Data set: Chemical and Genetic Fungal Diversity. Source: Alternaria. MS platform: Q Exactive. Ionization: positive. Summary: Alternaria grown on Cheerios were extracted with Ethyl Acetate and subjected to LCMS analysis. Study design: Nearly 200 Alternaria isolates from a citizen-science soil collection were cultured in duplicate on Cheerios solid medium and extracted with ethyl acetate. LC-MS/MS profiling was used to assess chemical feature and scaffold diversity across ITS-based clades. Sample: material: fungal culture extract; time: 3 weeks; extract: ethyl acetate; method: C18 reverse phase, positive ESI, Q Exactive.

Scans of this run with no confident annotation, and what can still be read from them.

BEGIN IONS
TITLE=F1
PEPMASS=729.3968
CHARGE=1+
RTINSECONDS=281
163.0366 9 C7H8NaO3+
229.1564 7 C14H22NaO+
243.1356 16 C14H20NaO2+
369.2036 33 C21H30NaO4+
370.2067 5
383.1827 100 C21H28NaO5+
384.1862 13
END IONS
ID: Best ion formula, uncertain: C42H58NaO9+. This ion alone may not settle the call. (p = 0.83)

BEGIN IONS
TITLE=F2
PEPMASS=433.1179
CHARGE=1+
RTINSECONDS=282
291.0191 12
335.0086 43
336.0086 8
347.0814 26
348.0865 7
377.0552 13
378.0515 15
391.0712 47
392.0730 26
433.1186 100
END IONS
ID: Neutral losses: C3H6 to 391.0712, C4H8 to 377.0552. Candidate ion formulas, none certain: C19H21N4O6S+ (score 0.31, explains 63%); C27H17N2O4+ (score 0.12, explains 56%).

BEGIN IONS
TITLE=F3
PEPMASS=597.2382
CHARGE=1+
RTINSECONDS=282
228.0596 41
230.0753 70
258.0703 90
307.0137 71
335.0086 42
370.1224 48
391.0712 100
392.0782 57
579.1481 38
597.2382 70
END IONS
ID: Not annotated.

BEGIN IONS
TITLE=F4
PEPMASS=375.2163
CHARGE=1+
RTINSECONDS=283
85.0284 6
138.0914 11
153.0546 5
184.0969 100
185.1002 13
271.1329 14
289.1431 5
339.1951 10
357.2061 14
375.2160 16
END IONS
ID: C22H31O5+; most likely C22H30O5 as [M+H]+. No structure assigned. Much of the strong signal is not assigned to this ion.

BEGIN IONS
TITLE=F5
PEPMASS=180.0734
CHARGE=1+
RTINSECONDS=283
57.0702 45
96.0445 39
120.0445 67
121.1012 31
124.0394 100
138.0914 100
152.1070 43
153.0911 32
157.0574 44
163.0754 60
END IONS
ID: Fragments with one fitting formula: 96.0445 C5H6NO+, 57.0702 C4H9+.

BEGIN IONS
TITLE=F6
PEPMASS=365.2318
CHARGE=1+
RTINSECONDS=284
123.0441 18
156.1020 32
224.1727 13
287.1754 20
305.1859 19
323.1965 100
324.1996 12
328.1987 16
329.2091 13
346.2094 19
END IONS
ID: Composition C21H33O5+; not identified further. This scan alone may not settle the call. Much of the strong signal is not assigned to this ion.

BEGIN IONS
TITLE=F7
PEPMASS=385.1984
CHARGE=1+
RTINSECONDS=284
163.0366 10 C7H8NaO3+
164.0402 1
245.1512 32 C14H22NaO2+
246.1547 3
385.1982 100 precursor
END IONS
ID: C21H30NaO5+; most likely C21H30O5 as [M+Na]+. No structure assigned. (p = 0.72).
Possible structures for C21H30O5 [M+Na]+ (probability): Talarolutin A, CC1CC(=O)C2=C(O1)OC1(C)CCC3C(C)(C)C(O)CC(=O)C3(C)C1C2, p=6%; CC1CC(=O)C2=C(O1)OC1(C)CCC3(O)C(C)(C)CCC(=O)C3(C)C1C2, p=4%; not listed, p=90%

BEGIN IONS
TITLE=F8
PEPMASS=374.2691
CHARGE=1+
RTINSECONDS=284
138.0914 11 C8H12NO+
166.0863 3
184.0969 100 C9H14NO3+
185.1003 5
357.2063 3
374.2688 33 precursor
END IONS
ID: Best ion formula, uncertain: C23H36NO3+. This ion alone may not settle the call. (p = 0.69)

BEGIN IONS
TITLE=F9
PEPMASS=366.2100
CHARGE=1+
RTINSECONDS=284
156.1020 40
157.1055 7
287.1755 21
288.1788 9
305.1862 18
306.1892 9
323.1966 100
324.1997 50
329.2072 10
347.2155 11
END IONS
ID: Neutral losses: C2H2O to 324.1997. Fragments with one fitting formula: 156.1020 C8H14NO2+.

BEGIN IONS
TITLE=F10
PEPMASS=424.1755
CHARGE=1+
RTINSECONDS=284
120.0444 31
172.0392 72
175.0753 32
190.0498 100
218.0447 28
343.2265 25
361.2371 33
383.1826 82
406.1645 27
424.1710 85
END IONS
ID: Neutral losses: H2O to 406.1645.

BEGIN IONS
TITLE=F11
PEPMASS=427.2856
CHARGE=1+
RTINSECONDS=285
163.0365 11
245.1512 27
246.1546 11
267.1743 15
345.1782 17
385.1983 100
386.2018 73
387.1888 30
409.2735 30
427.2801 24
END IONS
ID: Composition C27H39O4+; not identified further. This scan alone may not settle the call. Much of the strong signal is not assigned to this ion.

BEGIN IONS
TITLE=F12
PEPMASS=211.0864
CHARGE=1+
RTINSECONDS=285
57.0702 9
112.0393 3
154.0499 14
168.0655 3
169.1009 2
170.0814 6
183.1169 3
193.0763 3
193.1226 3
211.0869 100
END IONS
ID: Best ion formula, uncertain: C13H11N2O+. This spectrum alone may not be enough to confirm it.

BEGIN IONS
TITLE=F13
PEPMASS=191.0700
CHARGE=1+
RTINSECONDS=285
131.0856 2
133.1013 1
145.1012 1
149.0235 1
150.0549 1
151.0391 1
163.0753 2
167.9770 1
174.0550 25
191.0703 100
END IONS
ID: Composition C11H11O3+; not identified further. This scan alone may not settle the call.

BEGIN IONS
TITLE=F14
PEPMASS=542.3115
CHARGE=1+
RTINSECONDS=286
160.0757 11 C10H10NO+
203.1431 10 C14H19O+
204.1020 20 C12H14NO2+
212.0706 16 C13H10NO2+
230.0812 52 C13H12NO3+
257.1900 8 C18H25O+
275.2006 10 C18H27O2+
524.3008 100 C31H42NO6+ (H2O lost)
525.3043 18
542.3118 23 precursor
END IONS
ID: Best ion formula, uncertain: C31H44NO7+. (p = 0.79)

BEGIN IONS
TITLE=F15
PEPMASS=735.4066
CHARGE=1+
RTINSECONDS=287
177.0523 3
247.1669 36 C14H24NaO2+
248.1703 3
357.1671 4
401.2296 100 C22H34NaO5+
402.2330 14
END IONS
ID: Best ion formula, uncertain: C41H60NaO10+. This ion alone may not settle the call. (p = 0.73)

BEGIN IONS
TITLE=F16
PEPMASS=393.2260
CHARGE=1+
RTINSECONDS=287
95.0492 60 C6H7O+
123.0441 100 C7H7O2+
147.1169 47 C11H15+
221.1534 50 C14H21O2+
325.1799 48 C21H25O3+ (CH8O3 lost)
337.0067 97
346.0197 67
357.2061 52 C22H29O4+ (2 H2O lost)
375.2172 74 C22H31O5+ (H2O lost)
393.2263 62 precursor
END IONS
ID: C22H33O6+; most likely C22H32O6 as [M+H]+. No structure assigned. (p = 0.86).
Possible structures for C22H32O6 [M+H]+ (probability): Epoxyphomalin C, C=C1C(O)C(O)C2(CC3C(C)=CCC4C(C)(C(=O)O)CCCC34C)OC2C1O, p=15%; not listed, p=85%

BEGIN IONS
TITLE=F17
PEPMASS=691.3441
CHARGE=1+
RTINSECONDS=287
177.0522 20 C8H10NaO3+
203.1042 19 C11H16NaO2+
357.1670 100 C19H26NaO5+
358.1703 11
END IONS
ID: C38H52NaO10+; most likely C19H26O5 as [2M+Na]+. No structure assigned. This ion alone may not settle the call. (p = 0.84)

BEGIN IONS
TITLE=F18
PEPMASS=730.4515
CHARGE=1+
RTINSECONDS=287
123.0441 15 C7H7O2+
155.0703 16 C8H11O3+
187.1482 12 C14H19+
189.1638 22 C14H21+
311.2008 13 C21H27O2+
335.1851 43 C19H27O5+
343.2266 57 C22H31O3+
361.2372 100 C22H33O4+
362.2407 14
379.2478 86 C22H35O5+
END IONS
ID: C41H64NO10+; most likely C41H60O10 as [M+NH4]+. No structure assigned. (p = 0.77)

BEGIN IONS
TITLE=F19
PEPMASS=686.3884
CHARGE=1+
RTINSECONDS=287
123.0440 6 C7H7O2+
163.1117 8 C11H15O+
181.1223 9 C11H17O2+
257.1537 6 C17H21O2+
267.1380 8 C18H19O2+
285.1485 11 C18H21O3+
303.1590 5 C18H23O4+
317.1745 13 C19H25O4+
335.1851 100 C19H27O5+
336.1885 11
END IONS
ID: C38H56NO10+; most likely C19H26O5 as [2M+NH4]+. No structure assigned. This ion alone may not settle the call. (p = 0.73)

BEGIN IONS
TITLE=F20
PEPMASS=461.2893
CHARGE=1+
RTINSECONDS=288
85.0648 24 C5H9O+
113.0598 19 C6H9O2+
283.1694 15 C19H23O2+
311.2006 16 C21H27O2+
337.2162 12
407.2581 50 C27H35O3+ (3 H2O lost)
425.2685 100 C27H37O4+ (2 H2O lost)
426.2719 18
443.2789 63 C27H39O5+ (H2O lost)
461.2924 61 precursor
END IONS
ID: C27H41O6+; most likely C27H40O6 as [M+H]+. No structure assigned. (p = 0.75)

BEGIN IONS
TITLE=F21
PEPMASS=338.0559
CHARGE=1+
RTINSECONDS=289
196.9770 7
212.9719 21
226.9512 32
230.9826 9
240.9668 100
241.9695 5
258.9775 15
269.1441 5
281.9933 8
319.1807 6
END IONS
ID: Likely inorganic or metal-containing ion. (p = 0.80)

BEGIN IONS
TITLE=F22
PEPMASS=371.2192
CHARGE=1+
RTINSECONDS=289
57.0702 1
101.0599 1 C5H9O2+
111.0441 1 C6H7O2+
129.0547 2 C6H9O3+
147.0652 2 C6H11O4+
163.0366 19 C7H8NaO3+
164.0400 1
231.1720 14 C14H24NaO+
232.1752 1
371.2191 100 precursor
END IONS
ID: C21H32NaO4+; most likely C21H32O4 as [M+Na]+. No structure assigned. (p = 0.90).
Possible structures for C21H32O4 [M+Na]+ (probability): ACTG toxin B, CC(C)=CCC=C(C)C1CCC(C)(O)C1CC1=C(O)CCC(O)C1=O, p=4%; CC(C)=CCCC(C)C1(O)CCC2(C)OC3=C(CC21)C(=O)C(O)CC3, p=4%; Tricycloalternarene I, CC(C)=CCCC(C)(O)C1CCC2(C)OC3=C(CC12)C(=O)C(O)CC3, p=4%; not listed, p=88%

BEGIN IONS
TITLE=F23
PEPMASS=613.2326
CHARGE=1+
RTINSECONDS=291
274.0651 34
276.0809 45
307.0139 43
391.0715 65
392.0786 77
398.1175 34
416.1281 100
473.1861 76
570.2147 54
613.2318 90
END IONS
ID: Candidate ion formulas, none certain: C30H37N4O8S+ (score 0.21, explains 100%).

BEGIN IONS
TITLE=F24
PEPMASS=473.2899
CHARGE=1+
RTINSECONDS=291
71.0493 80 C4H7O+
111.0806 36 C7H11O+
358.0383 32
376.0521 61
391.0714 32
409.0852 40
432.1183 33
433.1173 100
455.2829 34
473.2927 75 precursor
END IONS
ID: Best ion formula, uncertain: C28H41O6+. This scan alone may not settle the call. (p = 0.78)

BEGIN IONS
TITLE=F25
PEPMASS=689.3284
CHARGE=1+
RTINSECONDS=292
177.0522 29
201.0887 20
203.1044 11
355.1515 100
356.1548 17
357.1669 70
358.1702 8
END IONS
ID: Candidate ion formulas, none certain: C38H50NaO10+ (score 0.22, explains 94%).

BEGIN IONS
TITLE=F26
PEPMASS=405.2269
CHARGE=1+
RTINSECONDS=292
81.0700 37 C6H9+
107.0856 50 C8H11+
125.0962 35 C8H13O+
141.0548 28 C7H9O3+
145.1013 46 C11H13+
187.1483 49 C14H19+
221.1167 60 C13H17O3+
259.1330 30 C16H19O3+
309.1852 33 C21H25O2+ (C2H8O4 lost)
327.1956 100 C21H27O3+ (C2H6O3 lost)
END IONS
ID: C23H33O6+; most likely C23H32O6 as [M+H]+. No structure assigned. (p = 0.87)

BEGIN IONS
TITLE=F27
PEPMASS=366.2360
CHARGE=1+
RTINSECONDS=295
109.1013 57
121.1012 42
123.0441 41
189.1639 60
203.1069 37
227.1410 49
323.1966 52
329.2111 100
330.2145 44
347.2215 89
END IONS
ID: C21H33O5+; most likely C21H32O5 as [M+H]+. No structure assigned. The selected precursor is its M+1 isotope peak. (p = 0.84)

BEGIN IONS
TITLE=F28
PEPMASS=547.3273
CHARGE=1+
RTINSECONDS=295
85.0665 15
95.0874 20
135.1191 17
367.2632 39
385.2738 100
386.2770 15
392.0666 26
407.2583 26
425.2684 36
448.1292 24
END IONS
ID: Composition C31H47O8+; not identified further. This scan alone may not settle the call. Much of the strong signal is not assigned to this ion.

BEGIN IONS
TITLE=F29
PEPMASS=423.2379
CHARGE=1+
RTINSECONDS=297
123.0438 7 C7H7O2+
137.0598 10 C8H9O2+
141.0547 14 C7H9O3+
147.1169 13 C11H15+
151.0751 7 C9H11O2+
169.0496 10 C8H9O4+
179.0703 25 C10H11O3+
197.0809 100 C10H13O4+
215.0913 12 C10H15O5+
265.1911 19
END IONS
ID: Best ion formula, uncertain: C23H35O7+. This ion alone may not settle the call. (p = 0.89)

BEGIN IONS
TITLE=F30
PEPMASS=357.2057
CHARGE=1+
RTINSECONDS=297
83.0492 40 C5H7O+
95.0492 35 C6H7O+
123.0441 40 C7H7O2+
175.1118 31 C12H15O+
177.0522 82
185.1325 56 C14H17+
203.1051 100
235.1313 46
279.1742 39 C20H23O+ (C2H6O3 lost)
339.1951 59 C22H27O3+ (H2O lost)
END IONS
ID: Composition C22H29O4+; not identified further. (p = 1.00)

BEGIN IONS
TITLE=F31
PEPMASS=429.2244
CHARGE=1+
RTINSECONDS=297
205.0471 13 C9H10NaO4+
247.1668 64 C14H24NaO2+
248.1702 6
271.1668 3 C16H24NaO2+
289.1773 2
341.2089 2
369.2034 2
411.2140 3 C23H32NaO5+ (H2O lost)
411.2887 3
429.2243 100 precursor
END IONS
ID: C23H34NaO6+; most likely C23H34O6 as [M+Na]+. No structure assigned. (p = 0.71)

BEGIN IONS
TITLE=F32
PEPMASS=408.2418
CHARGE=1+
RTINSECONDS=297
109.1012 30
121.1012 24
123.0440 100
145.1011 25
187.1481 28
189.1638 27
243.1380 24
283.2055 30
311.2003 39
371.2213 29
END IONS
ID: Fragments with one fitting formula: 145.1011 C11H13+, 123.0440 C7H7O2+, 109.1012 C8H13+.

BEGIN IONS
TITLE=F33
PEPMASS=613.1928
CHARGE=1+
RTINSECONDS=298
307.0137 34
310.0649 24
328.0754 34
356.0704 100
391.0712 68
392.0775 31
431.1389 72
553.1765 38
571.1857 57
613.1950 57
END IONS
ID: Candidate ion formulas, none certain: C32H29N4O9+ (score 0.11, explains 94%).

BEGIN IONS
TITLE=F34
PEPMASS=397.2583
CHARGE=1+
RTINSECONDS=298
133.1012 58 C10H13+
175.1482 61 C13H19+
177.1274 57 C12H17O+
203.1431 69 C14H19O+
221.1536 67 C14H21O2+
243.1356 91
287.2006 54 C19H27O2+
343.2264 57 C22H31O3+ (3 H2O lost)
361.2371 100 C22H33O4+ (2 H2O lost)
379.2478 77 C22H35O5+ (H2O lost)
END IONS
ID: Best ion formula, uncertain: C22H37O6+. (p = 0.84)
